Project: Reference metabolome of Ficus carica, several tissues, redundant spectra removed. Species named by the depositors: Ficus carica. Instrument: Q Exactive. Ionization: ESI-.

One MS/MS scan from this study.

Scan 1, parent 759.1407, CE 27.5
71.0138 (rel. 10) C3H3O2- | 72.9931 (rel. 2) | 115.0037 (rel. 30) C4H3O4- | 133.0142 (rel. 100) C4H5O5- | 134.0178 (rel. 2) | 135.0302 (rel. 3) | 135.0452 (rel. 24) C8H7O2- | 149.0242 (rel. 4) | 161.0243 (rel. 5) C9H5O3- | 163.0040 (rel. 3) | 165.0191 (rel. 8) C8H5O4- | 177.0194 (rel. 10) C9H5O4- | 179.0349 (rel. 25) C9H7O4- | 295.0455 (rel. 5) C13H11O8- | 327.0504 (rel. 20)
Assignment: Ion formula probably C34H31O20-.
